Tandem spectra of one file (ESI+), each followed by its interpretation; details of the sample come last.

{"title": "S1", "precursor_mz": 263.1011, "peak_list": [[102.091, 76], [103.060, 99], [108.088, 66], [116.071, 178, "C5H10NO2+"], [120.082, 499, "C8H10N+"], [123.116, 121], [128.108, 119], [130.066, 1000, "C9H8N+"], [131.073, 108], [137.022, 75], [142.982, 56], [147.119, 61], [167.021, 68], [167.088, 79], [200.007, 53], [244.146, 57]]}
Annotation: Ion C13H15N2O4+, likely [M+H]+ of C13H14N2O4; structure open. A better scan would help confirm this. (p = 0.73). tR 2.5 min.
Candidates for C13H14N2O4 [M+H]+, with the chance of each: 3-hydroxy-2-[[2-(1H-indol-3-yl)acetyl]amino]propanoic acid, O=C(Cc1c[nH]c2ccccc12)NC(CO)C(=O)O (10%); none of these (90%)

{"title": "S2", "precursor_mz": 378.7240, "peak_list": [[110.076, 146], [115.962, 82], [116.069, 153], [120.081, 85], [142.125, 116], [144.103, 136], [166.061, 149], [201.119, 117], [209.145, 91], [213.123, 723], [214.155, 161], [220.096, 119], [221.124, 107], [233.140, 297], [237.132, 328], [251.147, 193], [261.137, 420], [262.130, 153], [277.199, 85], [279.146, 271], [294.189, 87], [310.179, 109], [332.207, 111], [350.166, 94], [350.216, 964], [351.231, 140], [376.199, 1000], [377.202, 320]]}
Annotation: Fragments with one fitting formula: 144.103 C7H14NO2+, 120.081 C8H10N+. Formula: undetermined. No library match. tR 2.9 min.

{"title": "S3", "precursor_mz": 417.1761, "peak_list": [[140.071, 24], [166.055, 25], [178.052, 91, "C9H8NO3+"], [202.113, 20], [216.124, 39], [234.110, 106, "C8H16N3O5+"], [258.087, 1000, "C13H12N3O3+"], [259.091, 180]]}
Annotation: Best ion formula, uncertain: C20H25N4O6+. (p = 0.66). tR 2.9 min.

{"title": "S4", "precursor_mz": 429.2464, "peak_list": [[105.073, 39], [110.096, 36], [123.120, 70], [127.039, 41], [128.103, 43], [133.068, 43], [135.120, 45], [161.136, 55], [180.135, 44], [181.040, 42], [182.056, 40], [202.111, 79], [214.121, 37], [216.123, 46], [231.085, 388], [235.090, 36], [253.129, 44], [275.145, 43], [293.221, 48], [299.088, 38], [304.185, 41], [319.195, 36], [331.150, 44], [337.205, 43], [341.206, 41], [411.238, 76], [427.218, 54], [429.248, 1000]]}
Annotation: Precursor loses H2O to 411.238. Fragments with one fitting formula: 110.096 C7H12N+. Formula: undetermined. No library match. tR 4.7 min.

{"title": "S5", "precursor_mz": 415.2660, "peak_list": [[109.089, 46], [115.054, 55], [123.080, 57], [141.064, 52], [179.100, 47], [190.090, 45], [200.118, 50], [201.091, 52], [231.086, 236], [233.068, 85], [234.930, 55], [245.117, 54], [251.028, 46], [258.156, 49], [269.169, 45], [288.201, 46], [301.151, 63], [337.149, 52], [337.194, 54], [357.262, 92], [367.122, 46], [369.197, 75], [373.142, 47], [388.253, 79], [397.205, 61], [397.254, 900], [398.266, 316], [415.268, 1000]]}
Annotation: Composition C20H40NaO7+; not identified further. A better scan would help confirm this. tR 4.9 min.

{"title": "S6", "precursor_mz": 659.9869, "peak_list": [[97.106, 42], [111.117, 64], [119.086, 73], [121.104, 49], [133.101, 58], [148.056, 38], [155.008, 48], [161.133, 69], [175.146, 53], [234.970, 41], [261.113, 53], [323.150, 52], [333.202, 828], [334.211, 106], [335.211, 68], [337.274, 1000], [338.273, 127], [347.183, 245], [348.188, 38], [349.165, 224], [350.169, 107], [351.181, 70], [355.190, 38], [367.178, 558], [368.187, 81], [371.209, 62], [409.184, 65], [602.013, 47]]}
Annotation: Fragments with one fitting formula: 161.133 C12H17+, 133.101 C10H13+, 119.086 C9H11+, 111.117 C8H15+. Formula: undetermined. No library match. tR 5.3 min.

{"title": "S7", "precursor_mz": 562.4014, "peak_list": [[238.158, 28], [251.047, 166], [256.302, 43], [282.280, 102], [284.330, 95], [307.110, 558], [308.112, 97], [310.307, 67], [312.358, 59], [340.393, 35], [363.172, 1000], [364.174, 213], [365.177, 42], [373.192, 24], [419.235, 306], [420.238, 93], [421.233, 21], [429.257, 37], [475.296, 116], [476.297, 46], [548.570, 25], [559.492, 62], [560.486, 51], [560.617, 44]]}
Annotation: Candidate ion formulas, none certain: C33H57NO4P+ (score 0.13, explains 60%). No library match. tR 8.9 min.

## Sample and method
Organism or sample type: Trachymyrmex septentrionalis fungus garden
Acquired on: maXis
Material: fungus garden
Method: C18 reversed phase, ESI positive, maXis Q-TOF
Extract: dichloromethane:methanol 2:1
Dataset: 3D Trachymyrmex septentrionalis fungus garden deconstruction
